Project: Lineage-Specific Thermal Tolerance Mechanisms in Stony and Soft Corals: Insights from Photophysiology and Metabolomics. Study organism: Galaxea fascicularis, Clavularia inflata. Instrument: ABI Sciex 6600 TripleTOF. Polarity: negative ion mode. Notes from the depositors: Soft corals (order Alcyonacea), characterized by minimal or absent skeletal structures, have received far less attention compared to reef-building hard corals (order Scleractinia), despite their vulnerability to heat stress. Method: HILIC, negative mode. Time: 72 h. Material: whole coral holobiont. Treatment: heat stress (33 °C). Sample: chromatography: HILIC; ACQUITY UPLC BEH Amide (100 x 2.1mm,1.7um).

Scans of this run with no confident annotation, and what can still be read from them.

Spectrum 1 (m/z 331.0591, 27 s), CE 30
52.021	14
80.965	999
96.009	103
Tentative composition C12H15N2O7S-. Estimated probability 0.68.
Peaks: 96.009: C4H2NO2-; 80.965: HO3S-

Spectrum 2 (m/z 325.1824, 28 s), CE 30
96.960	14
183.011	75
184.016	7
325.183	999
Tentatively Dodecylbenzenesulfonic acid, CCCCCCCCCCCCc1ccc(S(=O)(=O)O)cc1 or a related isomer (C18H30O3S, [M-H]-). Estimated probability 0.62.
Peaks: 325.183: precursor; 183.011: C8H7O3S-
Candidates for C18H30O3S [M-H]-, with the chance of each: Dodecylbenzenesulfonic acid, CCCCCCCCCCCCc1ccc(S(=O)(=O)O)cc1 (42%); 4-dodecan-3-ylbenzenesulfonic acid, CCCCCCCCCC(CC)c1ccc(S(=O)(=O)O)cc1 (9%); not listed (49%)

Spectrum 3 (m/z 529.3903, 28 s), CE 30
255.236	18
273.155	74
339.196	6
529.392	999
The ion is C33H53O5-. This scan alone may not settle the call.

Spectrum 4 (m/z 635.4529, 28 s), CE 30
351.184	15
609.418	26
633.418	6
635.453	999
Tentative composition C37H63O8-. This ion alone may not settle the call.

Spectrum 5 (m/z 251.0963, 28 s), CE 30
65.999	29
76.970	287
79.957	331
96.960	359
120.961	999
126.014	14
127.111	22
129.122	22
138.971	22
C10H19O5S-; most likely C10H20O5S as [M-H]-. No structure assigned.

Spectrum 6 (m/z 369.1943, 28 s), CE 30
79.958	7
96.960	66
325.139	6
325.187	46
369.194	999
Tentative composition C16H33O7S-. Class: Organic sulfuric acids and derivatives. Estimated probability 0.57.
Peaks: 369.194: precursor; 96.960: HO4S-

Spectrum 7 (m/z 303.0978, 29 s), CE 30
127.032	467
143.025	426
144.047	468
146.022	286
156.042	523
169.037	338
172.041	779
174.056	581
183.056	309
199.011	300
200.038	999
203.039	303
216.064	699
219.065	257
Tentative composition C15H15N2O5-. This scan alone may not settle the call. Estimated probability 0.81.
Peaks: 219.065: C12H11O4- (C3H4N2O lost); 183.056: C11H7N2O-; 174.056: C10H8NO2-; 172.041: C10H6NO2-; 169.037: C7H7NO4-•; 156.042: C7H8O4-•

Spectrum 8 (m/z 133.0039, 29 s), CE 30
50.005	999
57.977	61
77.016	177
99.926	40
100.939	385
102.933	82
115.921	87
The ion is C6HN2O2-. This scan alone may not settle the call. Much of the strong signal is not assigned to this ion.

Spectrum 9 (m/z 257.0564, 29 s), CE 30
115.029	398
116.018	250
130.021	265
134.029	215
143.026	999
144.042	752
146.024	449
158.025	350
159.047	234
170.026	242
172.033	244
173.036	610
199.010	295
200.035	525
Tentative composition C13H9N2O4-. Estimated probability 0.75.
Peaks: 200.035: C11H6NO3- (C2H3NO lost); 173.036: C9H5N2O2- (C4H4O2 lost)
Candidates for C13H10N2O4 [M-H]-, with the chance of each: Thalidomide, O=C1N=C(O)CCC1N1C(=O)c2ccccc2C1=O (39%); COc1ccc(C(=O)c2noc3c(C)noc23)cc1 (4%); not listed (57%)

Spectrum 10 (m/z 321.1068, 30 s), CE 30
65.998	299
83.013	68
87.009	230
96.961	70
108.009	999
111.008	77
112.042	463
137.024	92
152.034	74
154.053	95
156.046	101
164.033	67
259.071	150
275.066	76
Tentative composition C15H17N2O6-. This ion alone may not settle the call. Estimated probability 0.79.
Peaks: 275.066: C13H11N2O5- (C2H6O lost); 259.071: C13H11N2O4- (C2H6O2 lost); 156.046: C10H6NO-; 137.024: C7H5O3-; 111.008: C5H3O3-; 87.009: C3H3O3-; 83.013: C4H3O2-; 65.998: C3NO-

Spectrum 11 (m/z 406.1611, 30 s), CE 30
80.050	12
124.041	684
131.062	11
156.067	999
Tentative composition C19H24N3O7-. Estimated probability 0.54.
Peaks: 156.067: C7H10NO3-; 124.041: C6H6NO2-

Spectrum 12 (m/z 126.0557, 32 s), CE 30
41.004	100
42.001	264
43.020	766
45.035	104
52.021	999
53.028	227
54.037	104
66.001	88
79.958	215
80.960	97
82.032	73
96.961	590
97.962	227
The ion is C6H8NO2-. This scan alone may not settle the call. Much of the strong signal is not assigned to this ion.

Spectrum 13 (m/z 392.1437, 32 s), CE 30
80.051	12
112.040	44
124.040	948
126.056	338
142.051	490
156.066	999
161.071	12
Fragments with one fitting formula: 142.051 C6H8NO3-. Tentative formulas, best first: C18H22N3O7-, score 0.23. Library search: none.

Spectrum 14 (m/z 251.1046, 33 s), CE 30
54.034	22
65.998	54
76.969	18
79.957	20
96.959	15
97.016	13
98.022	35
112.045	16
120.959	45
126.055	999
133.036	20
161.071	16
Tentative composition C12H15N2O4-. Estimated probability 0.51.
Peaks: 126.055: C6H8NO2-; 65.998: C3NO-

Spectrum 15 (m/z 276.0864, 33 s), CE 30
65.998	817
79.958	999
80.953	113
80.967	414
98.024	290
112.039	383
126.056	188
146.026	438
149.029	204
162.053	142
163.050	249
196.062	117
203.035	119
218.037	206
Fragments with one fitting formula: 112.039 C5H6NO2-, 98.024 C4H4NO2-. No formula scored well. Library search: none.

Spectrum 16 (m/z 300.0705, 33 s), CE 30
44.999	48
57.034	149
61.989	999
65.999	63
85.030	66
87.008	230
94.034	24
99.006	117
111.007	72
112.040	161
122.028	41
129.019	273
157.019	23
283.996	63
Tentative composition C12H14NO8-. This ion alone may not settle the call. Estimated probability 0.70.
Peaks: 129.019: C5H5O4-; 112.040: C5H6NO2-; 87.008: C3H3O3-; 85.030: C4H5O2-; 65.999: C3NO-; 57.034: C3H5O-; 44.999: CHO2-

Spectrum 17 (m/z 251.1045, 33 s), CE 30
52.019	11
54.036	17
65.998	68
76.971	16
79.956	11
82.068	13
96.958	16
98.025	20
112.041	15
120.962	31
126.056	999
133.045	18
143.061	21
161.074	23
Tentative composition C12H15N2O4-. Estimated probability 0.51.
Peaks: 126.056: C6H8NO2-; 65.998: C3NO-

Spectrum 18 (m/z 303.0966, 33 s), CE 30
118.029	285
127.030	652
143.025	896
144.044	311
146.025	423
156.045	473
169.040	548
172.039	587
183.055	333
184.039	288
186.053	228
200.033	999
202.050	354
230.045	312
C15H15N2O5-; most likely C15H16N2O5 as [M-H]-. No structure assigned. Estimated probability 0.81.
Peaks: 230.045: C12H8NO4- (C3H7NO lost); 202.050: C11H8NO3-; 186.053: C8H10O5-•; 183.055: C11H7N2O-; 172.039: C10H6NO2-; 156.045: C10H6NO-; 118.029: C7H4NO-

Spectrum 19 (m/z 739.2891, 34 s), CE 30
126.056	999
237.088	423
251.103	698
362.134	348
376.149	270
Fragments with one fitting formula: 126.056 C6H8NO2-. Tentative formulas, best first: C34H47N2O16-, score 0.11. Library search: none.

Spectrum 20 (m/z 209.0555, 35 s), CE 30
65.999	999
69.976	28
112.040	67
Tentative composition C9H9N2O4-. Estimated probability 0.54.
Peaks: 112.040: C5H6NO2- (C4H3NO2 lost); 65.999: C3NO-

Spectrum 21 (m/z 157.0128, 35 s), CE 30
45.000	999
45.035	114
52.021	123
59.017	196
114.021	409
Tentative composition C6H5O5-. This scan alone may not settle the call. Much of the strong signal is not assigned to this ion.

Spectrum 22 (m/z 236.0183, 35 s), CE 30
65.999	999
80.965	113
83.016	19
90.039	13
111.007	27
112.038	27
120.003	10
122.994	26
Tentative composition C10H6NO6-. This scan alone may not settle the call. Estimated probability 0.75.
Peaks: 65.999: C3NO-

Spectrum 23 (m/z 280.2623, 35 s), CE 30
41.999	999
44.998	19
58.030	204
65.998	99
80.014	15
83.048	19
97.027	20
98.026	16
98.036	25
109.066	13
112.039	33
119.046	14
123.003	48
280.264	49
Tentative composition C18H34NO-. Estimated probability 0.62.
Peaks: 280.264: precursor; 58.030: C2H4NO-; 41.999: CNO-

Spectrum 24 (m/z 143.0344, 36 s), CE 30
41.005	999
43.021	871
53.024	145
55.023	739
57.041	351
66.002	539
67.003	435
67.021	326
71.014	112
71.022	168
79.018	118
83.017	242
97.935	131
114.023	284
Tentative composition C6H7O4-. Much of the strong signal is not assigned to this ion.

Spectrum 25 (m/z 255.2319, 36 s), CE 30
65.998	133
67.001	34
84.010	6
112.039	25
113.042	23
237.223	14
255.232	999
The ion is C16H31O2-.

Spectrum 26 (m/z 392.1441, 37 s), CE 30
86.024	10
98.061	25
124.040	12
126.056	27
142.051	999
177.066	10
Fragments with one fitting formula: 142.051 C6H8NO3-. Tentative formulas, best first: C18H22N3O7-, score 0.33. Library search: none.

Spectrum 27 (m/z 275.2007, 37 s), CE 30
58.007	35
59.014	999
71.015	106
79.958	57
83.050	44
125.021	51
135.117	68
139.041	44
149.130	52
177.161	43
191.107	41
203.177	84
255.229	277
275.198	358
C18H27O2-; most likely C18H28O2 as [M-H]-. No structure assigned. Class: Fatty Acyls. This scan alone may not settle the call. Estimated probability 0.92.
Peaks: 275.198: precursor; 191.107: C12H15O2- (C6H12 lost); 135.117: C10H15-; 83.050: C5H7O-; 59.014: C2H3O2-

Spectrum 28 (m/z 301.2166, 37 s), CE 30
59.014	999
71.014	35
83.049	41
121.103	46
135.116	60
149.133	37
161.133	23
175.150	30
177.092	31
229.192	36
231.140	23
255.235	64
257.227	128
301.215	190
A weak lead: FA 20:5, C20H30O2, [M-H]-. Estimated probability 0.58.
Peaks: 301.215: precursor; 257.227: C19H29- (CO2 lost); 121.103: C9H13-; 59.014: C2H3O2-

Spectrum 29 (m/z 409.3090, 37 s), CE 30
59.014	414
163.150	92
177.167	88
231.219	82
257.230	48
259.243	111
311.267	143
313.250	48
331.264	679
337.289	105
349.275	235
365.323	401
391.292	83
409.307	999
Mass differences fit C6H6 to 331.264. Tentative formulas, best first: C28H41O2-, score 0.66. Top candidate: [M-H]- of C28H42O2. Assuming C28H41O2-: main product ions: 365.323 C27H41-, 337.289 C25H37-, 331.264 C22H35O2-, 259.243 C19H31-, 59.014 C2H3O2-. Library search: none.
